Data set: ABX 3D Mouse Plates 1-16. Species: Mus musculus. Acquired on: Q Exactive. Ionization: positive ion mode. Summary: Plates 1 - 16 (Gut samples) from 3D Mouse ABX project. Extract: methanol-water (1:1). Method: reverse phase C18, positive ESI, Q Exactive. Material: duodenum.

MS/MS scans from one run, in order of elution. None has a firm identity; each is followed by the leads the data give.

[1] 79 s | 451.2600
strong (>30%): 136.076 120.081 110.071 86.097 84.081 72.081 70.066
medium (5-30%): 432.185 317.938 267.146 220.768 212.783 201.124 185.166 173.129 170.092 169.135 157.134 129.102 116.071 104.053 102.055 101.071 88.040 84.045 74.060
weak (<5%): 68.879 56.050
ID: By mass alone: 173.129 C8H17N2O2+, 170.092 C7H12N3O2+, 157.134 C8H17N2O+, 136.076 C8H10NO+, 120.081 C8H10N+, 116.071 C5H10NO2+, 110.071 C5H8N3+, 102.055 C4H8NO2+, 101.071 C4H9N2O+, 88.040 C3H6NO2+, 86.097 C5H12N+, 84.081 C5H10N+, 84.045 C4H6NO+, 74.060 C3H8NO+, 72.081 C4H10N+, 70.066 C4H8N+. No formula scored well. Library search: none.

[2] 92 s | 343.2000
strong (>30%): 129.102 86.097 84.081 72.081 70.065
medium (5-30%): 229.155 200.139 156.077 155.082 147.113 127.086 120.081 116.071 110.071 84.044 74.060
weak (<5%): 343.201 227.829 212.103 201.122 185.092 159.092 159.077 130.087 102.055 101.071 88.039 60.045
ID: By mass alone: 155.082 C7H11N2O2+, 147.113 C6H15N2O2+, 127.086 C6H11N2O+, 120.081 C8H10N+, 116.071 C5H10NO2+, 110.071 C5H8N3+, 86.097 C5H12N+, 84.081 C5H10N+, 84.044 C4H6NO+, 74.060 C3H8NO+, 72.081 C4H10N+, 70.065 C4H8N+. No formula scored well. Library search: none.

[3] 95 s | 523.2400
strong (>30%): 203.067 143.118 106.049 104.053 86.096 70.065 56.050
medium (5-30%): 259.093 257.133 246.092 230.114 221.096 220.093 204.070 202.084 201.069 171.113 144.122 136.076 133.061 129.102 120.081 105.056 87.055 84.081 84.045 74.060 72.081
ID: By mass alone: 143.118 C7H15N2O+, 136.076 C8H10NO+, 120.081 C8H10N+, 87.055 C3H7N2O+, 86.096 C5H12N+, 84.081 C5H10N+, 84.045 C4H6NO+, 74.060 C3H8NO+, 72.081 C4H10N+, 70.065 C4H8N+, 56.050 C3H6N+. No formula scored well. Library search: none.

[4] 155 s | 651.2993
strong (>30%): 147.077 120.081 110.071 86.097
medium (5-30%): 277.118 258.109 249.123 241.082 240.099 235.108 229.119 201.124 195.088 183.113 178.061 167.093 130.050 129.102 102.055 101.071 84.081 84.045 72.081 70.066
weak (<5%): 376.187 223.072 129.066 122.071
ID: By mass alone: 147.077 C5H11N2O3+, 130.050 C5H8NO3+, 120.081 C8H10N+, 110.071 C5H8N3+, 102.055 C4H8NO2+, 101.071 C4H9N2O+, 86.097 C5H12N+, 84.081 C5H10N+, 84.045 C4H6NO+, 72.081 C4H10N+, 70.066 C4H8N+. No formula scored well. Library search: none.

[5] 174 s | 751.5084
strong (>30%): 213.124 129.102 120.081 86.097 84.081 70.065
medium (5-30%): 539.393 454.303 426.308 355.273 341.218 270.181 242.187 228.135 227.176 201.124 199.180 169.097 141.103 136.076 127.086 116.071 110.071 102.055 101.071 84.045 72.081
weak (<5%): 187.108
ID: By mass alone: 169.097 C8H13N2O2+, 141.103 C7H13N2O+, 136.076 C8H10NO+, 127.086 C6H11N2O+, 120.081 C8H10N+, 116.071 C5H10NO2+, 110.071 C5H8N3+, 102.055 C4H8NO2+, 101.071 C4H9N2O+, 86.097 C5H12N+, 84.081 C5H10N+, 84.045 C4H6NO+, 72.081 C4H10N+, 70.065 C4H8N+. No formula scored well. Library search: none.

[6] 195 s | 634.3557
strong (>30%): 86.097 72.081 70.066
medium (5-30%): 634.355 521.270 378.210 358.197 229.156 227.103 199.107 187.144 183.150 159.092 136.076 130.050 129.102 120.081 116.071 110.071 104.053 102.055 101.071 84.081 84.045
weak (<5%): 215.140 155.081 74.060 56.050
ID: By mass alone: 159.092 C10H11N2+, 136.076 C8H10NO+, 130.050 C5H8NO3+, 120.081 C8H10N+, 116.071 C5H10NO2+, 110.071 C5H8N3+, 102.055 C4H8NO2+, 101.071 C4H9N2O+, 86.097 C5H12N+, 84.081 C5H10N+, 84.045 C4H6NO+, 72.081 C4H10N+, 70.066 C4H8N+. Tentative formulas, best first: C30H48N7O8+ (score 0.13, explains 92%). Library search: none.

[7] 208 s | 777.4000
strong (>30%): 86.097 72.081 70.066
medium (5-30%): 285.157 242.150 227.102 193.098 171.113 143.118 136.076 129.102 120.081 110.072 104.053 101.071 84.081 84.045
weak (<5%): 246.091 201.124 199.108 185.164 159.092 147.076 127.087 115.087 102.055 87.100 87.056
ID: By mass alone: 171.113 C8H15N2O2+, 143.118 C7H15N2O+, 136.076 C8H10NO+, 120.081 C8H10N+, 110.072 C5H8N3+, 101.071 C4H9N2O+, 86.097 C5H12N+, 84.081 C5H10N+, 84.045 C4H6NO+, 72.081 C4H10N+, 70.066 C4H8N+. No formula scored well. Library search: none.

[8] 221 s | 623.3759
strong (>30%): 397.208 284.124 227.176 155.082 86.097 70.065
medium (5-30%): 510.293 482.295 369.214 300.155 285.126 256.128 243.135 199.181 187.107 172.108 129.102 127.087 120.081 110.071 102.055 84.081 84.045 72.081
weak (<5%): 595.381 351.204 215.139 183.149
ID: Ion formula probably C30H51N6O8+. This ion alone may not settle the call.
Assigned peaks: 595.381 C29H51N6O7+ (CO lost) | 510.293 C24H40N5O7+ (C6H11NO lost) | 397.208 C18H29N4O6+ | 369.214 C17H29N4O5+ | 351.204 C17H27N4O4+ | 284.124 C12H18N3O5+ | 227.176 C12H23N2O2+ | 199.181 C11H23N2O+ | 187.107 C8H15N2O3+ | 183.149 C10H19N2O+ | 172.108 C7H14N3O2+ | 155.082 C7H11N2O2+ | 127.087 C6H11N2O+ | 120.081 C8H10N+ | 110.071 C5H8N3+ | 102.055 C4H8NO2+ | 86.097 C5H12N+ | 84.081 C5H10N+ | 84.045 C4H6NO+ | 72.081 C4H10N+ | 70.065 C4H8N+

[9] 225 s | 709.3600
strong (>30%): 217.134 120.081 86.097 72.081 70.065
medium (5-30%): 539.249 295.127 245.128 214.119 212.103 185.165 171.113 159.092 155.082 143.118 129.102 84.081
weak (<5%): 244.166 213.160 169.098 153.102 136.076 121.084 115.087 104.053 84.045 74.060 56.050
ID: By mass alone: 171.113 C8H15N2O2+, 159.092 C10H11N2+, 155.082 C7H11N2O2+, 143.118 C7H15N2O+, 120.081 C8H10N+, 86.097 C5H12N+, 84.081 C5H10N+, 72.081 C4H10N+, 70.065 C4H8N+. Tentative formulas, best first: C41H49N4O7+ (score 0.09, explains 94%). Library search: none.

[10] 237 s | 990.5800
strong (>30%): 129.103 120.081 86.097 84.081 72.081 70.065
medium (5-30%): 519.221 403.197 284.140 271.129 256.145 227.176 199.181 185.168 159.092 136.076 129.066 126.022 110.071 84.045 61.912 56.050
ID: By mass alone: 159.092 C10H11N2+, 136.076 C8H10NO+, 129.066 C5H9N2O2+, 120.081 C8H10N+, 110.071 C5H8N3+, 86.097 C5H12N+, 84.081 C5H10N+, 84.045 C4H6NO+, 72.081 C4H10N+, 70.065 C4H8N+. No formula scored well. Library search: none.

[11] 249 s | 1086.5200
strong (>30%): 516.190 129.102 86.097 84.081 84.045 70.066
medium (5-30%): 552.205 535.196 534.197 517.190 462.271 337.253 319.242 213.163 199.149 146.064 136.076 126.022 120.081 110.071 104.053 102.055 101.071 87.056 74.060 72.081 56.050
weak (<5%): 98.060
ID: By mass alone: 136.076 C8H10NO+, 120.081 C8H10N+, 110.071 C5H8N3+, 102.055 C4H8NO2+, 101.071 C4H9N2O+, 87.056 C3H7N2O+, 86.097 C5H12N+, 84.081 C5H10N+, 84.045 C4H6NO+, 74.060 C3H8NO+, 72.081 C4H10N+, 70.066 C4H8N+, 56.050 C3H6N+. No formula scored well. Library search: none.

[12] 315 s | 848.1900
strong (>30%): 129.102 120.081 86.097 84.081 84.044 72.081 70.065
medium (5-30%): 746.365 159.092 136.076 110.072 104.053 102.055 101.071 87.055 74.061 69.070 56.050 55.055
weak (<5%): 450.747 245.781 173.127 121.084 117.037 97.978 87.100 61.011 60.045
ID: By mass alone: 159.092 C10H11N2+, 136.076 C8H10NO+, 120.081 C8H10N+, 110.072 C5H8N3+, 102.055 C4H8NO2+, 101.071 C4H9N2O+, 87.055 C3H7N2O+, 86.097 C5H12N+, 84.081 C5H10N+, 84.044 C4H6NO+, 74.061 C3H8NO+, 72.081 C4H10N+, 70.065 C4H8N+, 69.070 C5H9+, 56.050 C3H6N+, 55.055 C4H7+. No formula scored well. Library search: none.

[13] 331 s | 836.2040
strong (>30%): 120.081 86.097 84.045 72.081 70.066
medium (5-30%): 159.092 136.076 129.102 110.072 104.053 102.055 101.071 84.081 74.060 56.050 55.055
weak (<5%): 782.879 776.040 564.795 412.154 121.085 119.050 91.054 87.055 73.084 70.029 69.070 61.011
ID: By mass alone: 159.092 C10H11N2+, 136.076 C8H10NO+, 120.081 C8H10N+, 110.072 C5H8N3+, 102.055 C4H8NO2+, 101.071 C4H9N2O+, 86.097 C5H12N+, 84.081 C5H10N+, 84.045 C4H6NO+, 74.060 C3H8NO+, 72.081 C4H10N+, 70.066 C4H8N+, 56.050 C3H6N+, 55.055 C4H7+. No formula scored well. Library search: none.

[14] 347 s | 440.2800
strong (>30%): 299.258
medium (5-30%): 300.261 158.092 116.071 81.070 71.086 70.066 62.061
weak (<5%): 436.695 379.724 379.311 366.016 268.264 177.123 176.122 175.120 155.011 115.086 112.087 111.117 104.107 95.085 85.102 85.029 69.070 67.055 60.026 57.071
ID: By mass alone: 158.092 C6H12N3O2+, 116.071 C5H10NO2+, 81.070 C6H9+, 71.086 C5H11+, 70.066 C4H8N+, 62.061 C2H8NO+. No formula scored well. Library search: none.

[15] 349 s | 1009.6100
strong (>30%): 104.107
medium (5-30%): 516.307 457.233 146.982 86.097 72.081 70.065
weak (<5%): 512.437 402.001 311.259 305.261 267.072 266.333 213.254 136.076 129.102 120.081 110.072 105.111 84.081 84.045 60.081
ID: By mass alone: 104.107 C5H14NO+, 86.097 C5H12N+, 72.081 C4H10N+, 70.065 C4H8N+. No formula scored well. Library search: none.

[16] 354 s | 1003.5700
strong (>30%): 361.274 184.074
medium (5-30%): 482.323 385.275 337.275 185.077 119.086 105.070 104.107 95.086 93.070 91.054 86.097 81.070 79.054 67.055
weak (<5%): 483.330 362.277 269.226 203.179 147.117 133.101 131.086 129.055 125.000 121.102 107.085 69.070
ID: By mass alone: 119.086 C9H11+, 105.070 C8H9+, 104.107 C5H14NO+, 95.086 C7H11+, 93.070 C7H9+, 91.054 C7H7+, 86.097 C5H12N+, 81.070 C6H9+, 79.054 C6H7+, 67.055 C5H7+. No formula scored well. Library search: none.

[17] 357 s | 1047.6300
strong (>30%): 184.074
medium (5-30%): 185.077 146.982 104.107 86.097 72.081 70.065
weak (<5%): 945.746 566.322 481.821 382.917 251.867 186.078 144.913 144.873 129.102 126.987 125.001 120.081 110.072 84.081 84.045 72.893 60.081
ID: By mass alone: 104.107 C5H14NO+, 86.097 C5H12N+, 72.081 C4H10N+, 70.065 C4H8N+. No formula scored well. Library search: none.

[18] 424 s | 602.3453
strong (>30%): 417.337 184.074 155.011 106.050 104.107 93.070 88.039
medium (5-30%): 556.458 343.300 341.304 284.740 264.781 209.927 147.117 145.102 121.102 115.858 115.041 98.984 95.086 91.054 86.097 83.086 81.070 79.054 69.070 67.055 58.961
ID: Tentatively the lipid LPS 24:4 (C30H52NO9P, [M+H]+). A better scan would help confirm this.
Assigned peaks: 417.337 C27H45O3+ (C3H8NO6P lost) | 343.300 C24H39O+ | 341.304 C21H41O3+ | 184.074 C5H15NO4P+ | 155.011 C3H8O5P+ | 147.117 C11H15+ | 145.102 C11H13+ | 121.102 C9H13+ | 106.050 C3H8NO3+ | 104.107 C5H14NO+ | 98.984 H4O4P+ | 95.086 C7H11+ | 93.070 C7H9+ | 91.054 C7H7+ | 88.039 C3H6NO2+ | 86.097 C5H12N+ | 83.086 C6H11+ | 81.070 C6H9+ | 79.054 C6H7+ | 69.070 C5H9+ | 67.055 C5H7+

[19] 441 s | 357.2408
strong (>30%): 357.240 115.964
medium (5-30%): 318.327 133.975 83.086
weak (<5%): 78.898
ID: Ion formula probably C21H34NaO3+. This ion alone may not settle the call.

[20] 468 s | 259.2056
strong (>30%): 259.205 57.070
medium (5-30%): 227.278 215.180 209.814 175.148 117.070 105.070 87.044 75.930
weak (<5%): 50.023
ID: [M+H-H2O]+ of C18H28O2; best candidate, uncertain: 5-(4-heptylphenyl)pentanoic acid, CCCCCCCc1ccc(CCCCC(=O)O)cc1.
Assigned peaks: 259.205 C18H27O+ precursor | 215.180 C16H23+ (C2H4O lost) | 175.148 C13H19+ (C5H8O lost) | 117.070 C9H9+ (C9H18O lost) | 105.070 C8H9+ (C10H18O lost) | 57.070 C4H9+
Candidates for C18H28O2 [M+H-H2O]+, with the chance of each: 55% 5-(4-heptylphenyl)pentanoic acid, CCCCCCCc1ccc(CCCCC(=O)O)cc1 | 3% 12-Phenyldodecanoic acid, O=C(O)CCCCCCCCCCCc1ccccc1 | 3% 6-(4-hexylphenyl)hexanoic acid, CCCCCCc1ccc(CCCCCC(=O)O)cc1 | 39% none of these
